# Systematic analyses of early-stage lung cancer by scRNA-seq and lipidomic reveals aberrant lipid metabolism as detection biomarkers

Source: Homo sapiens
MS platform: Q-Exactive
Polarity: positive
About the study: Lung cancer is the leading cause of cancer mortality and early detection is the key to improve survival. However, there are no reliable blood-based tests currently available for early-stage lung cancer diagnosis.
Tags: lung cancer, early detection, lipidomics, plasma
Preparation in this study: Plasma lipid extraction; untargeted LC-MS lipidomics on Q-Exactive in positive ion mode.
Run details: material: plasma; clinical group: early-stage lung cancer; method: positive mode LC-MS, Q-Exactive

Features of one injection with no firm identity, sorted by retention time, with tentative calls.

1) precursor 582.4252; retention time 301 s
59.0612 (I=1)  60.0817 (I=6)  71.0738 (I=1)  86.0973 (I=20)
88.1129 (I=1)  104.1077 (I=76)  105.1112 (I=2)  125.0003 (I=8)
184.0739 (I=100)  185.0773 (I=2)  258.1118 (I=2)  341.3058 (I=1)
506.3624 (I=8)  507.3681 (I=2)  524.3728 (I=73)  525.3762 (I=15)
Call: Fragments with one fitting formula: 104.1077 C5H14NO+, 86.0973 C5H12N+, 60.0817 C3H10N+. Commonly read as 104.1077 (choline), though other structures fit. No confident formula. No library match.

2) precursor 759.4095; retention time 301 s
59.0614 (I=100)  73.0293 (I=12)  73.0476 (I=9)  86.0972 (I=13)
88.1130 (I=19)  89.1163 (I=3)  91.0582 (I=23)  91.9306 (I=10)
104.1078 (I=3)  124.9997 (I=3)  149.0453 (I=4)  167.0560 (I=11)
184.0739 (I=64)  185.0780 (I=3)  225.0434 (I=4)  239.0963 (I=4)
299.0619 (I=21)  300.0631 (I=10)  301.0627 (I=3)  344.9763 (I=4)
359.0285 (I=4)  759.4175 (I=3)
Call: Fragments with one fitting formula: 88.1130 C5H14N+, 86.0972 C5H12N+, 73.0293 C3H5O2+, 59.0614 C2H7N2+. No confident formula. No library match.

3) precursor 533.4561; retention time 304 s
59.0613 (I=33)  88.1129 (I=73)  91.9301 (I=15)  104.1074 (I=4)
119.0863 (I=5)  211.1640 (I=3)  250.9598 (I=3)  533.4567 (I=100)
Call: Composition C32H62NaO4+; not identified further. Another ion of the same compound would help confirm this. Much of the strong signal is not assigned to this ion.

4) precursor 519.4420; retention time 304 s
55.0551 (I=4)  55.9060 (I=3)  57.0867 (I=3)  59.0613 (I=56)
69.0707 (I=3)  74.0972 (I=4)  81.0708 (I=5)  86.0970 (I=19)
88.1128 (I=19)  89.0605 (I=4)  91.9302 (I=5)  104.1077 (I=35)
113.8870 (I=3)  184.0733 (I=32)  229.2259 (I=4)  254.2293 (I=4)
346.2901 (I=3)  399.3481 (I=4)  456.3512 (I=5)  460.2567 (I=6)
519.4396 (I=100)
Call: Fragments with one fitting formula: 104.1077 C5H14NO+, 89.0605 C4H9O2+, 88.1128 C5H14N+, 86.0970 C5H12N+, 81.0708 C6H9+, 74.0972 C4H12N+, 69.0707 C5H9+, 59.0613 C2H7N2+, 55.0551 C4H7+. Commonly read as 104.1077 (choline), though other structures fit. No confident formula. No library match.

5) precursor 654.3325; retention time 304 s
57.0707 (I=14)(C4H9+)  59.0613 (I=17)  83.0499 (I=10)(C5H7O+)  88.1128 (I=4)
91.9284 (I=12)  91.9347 (I=7)  143.0859 (I=3)  147.1172 (I=15)(C11H15+)
163.0753 (I=5)(C10H11O2+)  165.0315 (I=70)(C5H10O4P+)  173.0365 (I=12)(C7H10O3P+)  241.0620 (I=17)(C11H14O4P+)
259.1703 (I=10)(C17H23O2+)  297.1258 (I=15)(C15H22O4P+)  337.0239 (I=18)  353.1884 (I=47)(C19H30O4P+)
393.0868 (I=6)(C15H23O8P2+)  525.1802 (I=10)(C25H35O8P2+)  581.2609 (I=19)  582.2669 (I=4)
637.3442 (I=100)  638.3461 (I=21)
Call: Tentative composition C33H54NO8P2+. This scan alone may not settle the call.

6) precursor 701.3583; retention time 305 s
55.0549 (I=6)(C4H7+)  57.0706 (I=14)(C4H9+)  59.0612 (I=45)  60.0817 (I=7)
73.0292 (I=32)(C3H5O2+)  83.0499 (I=10)(C5H7O+)  88.1130 (I=13)  89.0603 (I=15)
91.9298 (I=6)  102.1285 (I=100)  133.0865 (I=8)  184.0740 (I=27)
189.0312 (I=50)(C7H10O4P+)  245.0938 (I=16)(C11H18O4P+)  291.7369 (I=7)  382.9258 (I=8)
401.2104 (I=36)(C20H34O6P+)  660.2800 (I=8)  701.3544 (I=13)(precursor)
Call: Likely formula C35H58O10P2 ([M+H]+, ion C35H59O10P2+). This scan alone may not settle the call.
Candidates for C35H58O10P2 [M+H]+, with the chance of each: COP(=O)(OC)OCC(CO)(CO)COP(=O)(Oc1ccc(C(C)(C)C)cc1C(C)(C)C)Oc1ccc(C(C)(C)C)cc1C(C)(C)C (in silico) (0.15); something else (0.85)

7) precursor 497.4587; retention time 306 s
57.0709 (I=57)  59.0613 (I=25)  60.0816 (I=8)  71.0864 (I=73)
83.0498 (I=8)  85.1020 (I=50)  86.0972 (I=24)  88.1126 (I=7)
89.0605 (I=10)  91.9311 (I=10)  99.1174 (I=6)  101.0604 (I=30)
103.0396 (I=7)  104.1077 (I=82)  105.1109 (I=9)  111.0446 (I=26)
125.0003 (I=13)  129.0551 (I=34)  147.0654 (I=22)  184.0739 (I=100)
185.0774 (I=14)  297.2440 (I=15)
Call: Fragments with one fitting formula: 104.1077 C5H14NO+, 103.0396 C4H7O3+, 99.1174 C7H15+, 89.0605 C4H9O2+, 88.1126 C5H14N+, 86.0972 C5H12N+, 85.1020 C6H13+, 71.0864 C5H11+, 60.0816 C3H10N+, 59.0613 C2H7N2+, 57.0709 C4H9+. Commonly read as 104.1077 (choline), though other structures fit. No confident formula. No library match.

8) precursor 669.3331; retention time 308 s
57.0707 (I=9)(C4H9+)  59.0613 (I=23)  69.0708 (I=15)(C5H9+)  83.0500 (I=44)(C5H7O+)
91.9302 (I=5)  99.0269 (I=14)  113.0003 (I=12)(CH6O4P+)  147.1173 (I=8)(C11H15+)
165.0316 (I=13)(C5H10O4P+)  181.0265 (I=13)(C5H10O5P+)  195.0423 (I=100)(C6H12O5P+)  251.0472 (I=19)
307.1104 (I=10)  329.0981 (I=4)  363.1726 (I=9)  369.1833 (I=5)(C19H30O5P+)
541.1572 (I=11)  557.2050 (I=11)(C26H39O9P2+)  597.2170 (I=12)  613.2711 (I=22)(C30H47O9P2+ (loss of C4H8))
653.2844 (I=29)  669.3337 (I=52)(precursor)
Call: Likely formula C34H54O9P2 ([M+H]+, ion C34H55O9P2+). This scan alone may not settle the call.
Candidates for C34H54O9P2 [M+H]+, with the chance of each: COP(=O)(OCC1(CO)COP(=O)(Oc2ccc(C(C)(C)C)cc2C(C)(C)C)OC1)Oc1ccc(C(C)(C)C)cc1C(C)(C)C (in silico) (0.14); something else (0.86)

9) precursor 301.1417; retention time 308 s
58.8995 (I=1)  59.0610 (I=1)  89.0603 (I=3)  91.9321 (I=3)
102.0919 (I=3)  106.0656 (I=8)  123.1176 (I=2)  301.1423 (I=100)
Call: Fragments with one fitting formula: 123.1176 C9H15+, 106.0656 C7H8N+, 89.0603 C4H9O2+, 59.0610 C2H7N2+. Commonly read as 89.0603 (polyethylene glycol unit), though other structures fit. No confident formula. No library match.

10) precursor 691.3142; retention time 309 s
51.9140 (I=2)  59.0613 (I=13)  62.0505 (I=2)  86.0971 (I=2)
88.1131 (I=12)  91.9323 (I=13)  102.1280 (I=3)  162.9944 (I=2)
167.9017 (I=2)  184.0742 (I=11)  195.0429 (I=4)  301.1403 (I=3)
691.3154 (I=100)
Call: Fragments with one fitting formula: 102.1280 C6H16N+, 88.1131 C5H14N+, 86.0971 C5H12N+, 59.0613 C2H7N2+. No confident formula. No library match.

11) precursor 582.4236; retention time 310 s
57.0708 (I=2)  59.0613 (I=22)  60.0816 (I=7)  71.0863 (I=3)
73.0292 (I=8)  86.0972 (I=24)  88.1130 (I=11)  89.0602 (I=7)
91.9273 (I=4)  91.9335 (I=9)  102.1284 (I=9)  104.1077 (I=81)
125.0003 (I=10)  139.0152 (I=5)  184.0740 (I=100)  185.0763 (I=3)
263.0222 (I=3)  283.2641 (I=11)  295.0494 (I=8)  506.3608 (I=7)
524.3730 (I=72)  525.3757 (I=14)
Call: Fragments with one fitting formula: 104.1077 C5H14NO+, 102.1284 C6H16N+, 89.0602 C4H9O2+, 88.1130 C5H14N+, 86.0972 C5H12N+, 73.0292 C3H5O2+, 60.0816 C3H10N+, 59.0613 C2H7N2+. Commonly read as 104.1077 (choline), though other structures fit. No confident formula. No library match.

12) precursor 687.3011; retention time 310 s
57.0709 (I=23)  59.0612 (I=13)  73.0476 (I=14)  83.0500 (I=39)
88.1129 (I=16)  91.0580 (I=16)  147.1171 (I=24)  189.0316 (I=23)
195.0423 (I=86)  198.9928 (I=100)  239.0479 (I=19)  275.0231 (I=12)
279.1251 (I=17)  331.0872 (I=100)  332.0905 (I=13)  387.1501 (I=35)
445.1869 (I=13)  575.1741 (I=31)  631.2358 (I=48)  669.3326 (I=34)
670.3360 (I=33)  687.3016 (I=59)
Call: Fragments with one fitting formula: 88.1129 C5H14N+, 59.0612 C2H7N2+, 57.0709 C4H9+. No confident formula. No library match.

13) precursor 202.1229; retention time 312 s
102.0922 (I=1)  145.0891 (I=1)  173.0842 (I=1)  174.0918 (I=45)(C11H12NO+ (loss of C2H4))
175.0953 (I=4)  202.1231 (I=100)(precursor)
Call: Tentatively 6-ethoxy-2,4-dimethylquinoline, CCOc1ccc2nc(C)cc(C)c2c1 (C13H15NO, [M+H]+). Class: Quinolines and derivatives.
Candidates for C13H15NO [M+H]+, with the chance of each: 6-ethoxy-2,4-dimethylquinoline, CCOc1ccc2nc(C)cc(C)c2c1 (0.67); something else (0.33)

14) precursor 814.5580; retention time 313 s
57.0707 (I=2)  59.0612 (I=5)  67.0551 (I=2)  69.0709 (I=1)
71.0738 (I=6)  71.0863 (I=2)  81.0705 (I=6)(C6H9+)  86.0972 (I=38)(C5H12N+)
91.9294 (I=5)  93.0704 (I=1)  95.0862 (I=4)(C7H11+)  107.0865 (I=1)
109.1019 (I=2)  146.9822 (I=22)(C2H5NaO4P+)  184.0739 (I=13)  441.2047 (I=2)
487.1671 (I=1)  631.4922 (I=100)  632.4960 (I=27)  755.4865 (I=19)(C39H73NaO10P+ (loss of C3H9N))
756.4943 (I=6)  814.5587 (I=52)(precursor)
Call: Probably PC 34:1;O2, C42H82NO10P, as [M+Na]+.

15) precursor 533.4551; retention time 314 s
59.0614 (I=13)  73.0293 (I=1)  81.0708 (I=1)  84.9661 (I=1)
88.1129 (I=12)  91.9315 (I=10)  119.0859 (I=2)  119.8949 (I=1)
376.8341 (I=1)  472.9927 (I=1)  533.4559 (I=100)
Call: Composition C32H62NaO4+; not identified further. Another ion of the same compound would help confirm this.

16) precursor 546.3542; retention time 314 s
57.0709 (I=3)  60.0817 (I=2)  71.0739 (I=2)  71.0865 (I=4)
81.0707 (I=1)  85.1021 (I=2)  86.0973 (I=21)(C5H12N+)  88.1129 (I=5)(C5H14N+)
95.0863 (I=1)  104.1077 (I=100)(C5H14NO+)  105.1112 (I=3)  146.9822 (I=22)(C2H5NaO4P+)
176.9932 (I=1)  341.3052 (I=9)(C21H41O3+)  443.2559 (I=2)  487.2810 (I=49)(C23H45NaO7P+ (loss of C3H9N))
488.2839 (I=8)  546.3546 (I=57)(precursor)
Call: Likely formula C26H54NO7P ([M+Na]+, ion C26H54NNaO7P+). Class: Glycerophospholipids.

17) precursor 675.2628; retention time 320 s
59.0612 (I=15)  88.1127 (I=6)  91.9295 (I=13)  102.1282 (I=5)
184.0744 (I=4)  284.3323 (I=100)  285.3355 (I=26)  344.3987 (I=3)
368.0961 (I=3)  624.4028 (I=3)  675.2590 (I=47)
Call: Tentative composition C33H50KO8P2+. Another ion of the same compound would help confirm this. Much of the strong signal is not assigned to this ion.

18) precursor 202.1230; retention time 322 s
102.0920 (I=1)  145.0891 (I=1)  173.0842 (I=2)  174.0918 (I=42)(C11H12NO+ (loss of C2H4))
175.0955 (I=4)  202.1232 (I=100)(precursor)
Call: Tentatively 6-ethoxy-2,4-dimethylquinoline, CCOc1ccc2nc(C)cc(C)c2c1 (C13H15NO, [M+H]+). Class: Quinolines and derivatives.
Candidates for C13H15NO [M+H]+, with the chance of each: 6-ethoxy-2,4-dimethylquinoline, CCOc1ccc2nc(C)cc(C)c2c1 (0.67); something else (0.33)

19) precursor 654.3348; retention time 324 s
57.0708 (I=14)(C4H9+)  59.0614 (I=8)  83.0499 (I=14)(C5H7O+)  88.1128 (I=1)
91.0549 (I=2)  91.9335 (I=2)  147.1171 (I=17)(C11H15+)  148.1204 (I=1)
151.0164 (I=2)  163.0161 (I=2)  260.9938 (I=5)(C5H11O8P2+)  307.1078 (I=1)
337.0238 (I=25)  338.0276 (I=2)  369.1880 (I=1)  389.9583 (I=1)
393.0878 (I=16)(C15H23O8P2+)  413.0570 (I=1)  525.1823 (I=7)(C25H35O8P2+)  581.2444 (I=12)(C29H43O8P2+ (loss of C4H11N))
637.3071 (I=100)(C33H51O8P2+ (loss of NH3))  638.3109 (I=23)
Call: Tentatively CC(C)(C)c1ccc(OP2(=O)OCC3(CO2)COP(=O)(Oc2ccc(C(C)(C)C)cc2C(C)(C)C)OC3)c(C(C)(C)C)c1 (C33H50O8P2, [M+NH4]+).
Candidates for C33H50O8P2 [M+NH4]+, with the chance of each: CC(C)(C)c1ccc(OP2(=O)OCC3(CO2)COP(=O)(Oc2ccc(C(C)(C)C)cc2C(C)(C)C)OC3)c(C(C)(C)C)c1 (0.63); something else (0.37)

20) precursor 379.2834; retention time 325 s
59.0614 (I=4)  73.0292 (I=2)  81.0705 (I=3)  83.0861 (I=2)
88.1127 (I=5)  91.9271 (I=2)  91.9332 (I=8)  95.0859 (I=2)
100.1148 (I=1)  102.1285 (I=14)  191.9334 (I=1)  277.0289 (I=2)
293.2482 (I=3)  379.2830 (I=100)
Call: Tentative composition C23H39O4+. May be an in-source fragment.

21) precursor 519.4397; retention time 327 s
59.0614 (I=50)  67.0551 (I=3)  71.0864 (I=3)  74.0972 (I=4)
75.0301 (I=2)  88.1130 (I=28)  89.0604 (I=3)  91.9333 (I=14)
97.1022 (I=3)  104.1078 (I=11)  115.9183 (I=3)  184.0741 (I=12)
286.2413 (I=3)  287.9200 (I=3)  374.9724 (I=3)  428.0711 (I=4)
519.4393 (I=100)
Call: Composition C31H60NaO4+; not identified further. Another ion of the same compound would help confirm this.

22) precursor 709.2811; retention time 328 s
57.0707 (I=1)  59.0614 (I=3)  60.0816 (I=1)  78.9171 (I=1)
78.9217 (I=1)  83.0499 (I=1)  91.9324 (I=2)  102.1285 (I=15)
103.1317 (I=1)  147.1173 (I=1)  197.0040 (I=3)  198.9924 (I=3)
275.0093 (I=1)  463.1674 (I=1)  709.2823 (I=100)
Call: Fragments with one fitting formula: 102.1285 C6H16N+, 60.0816 C3H10N+, 59.0614 C2H7N2+, 57.0707 C4H9+. No confident formula. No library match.
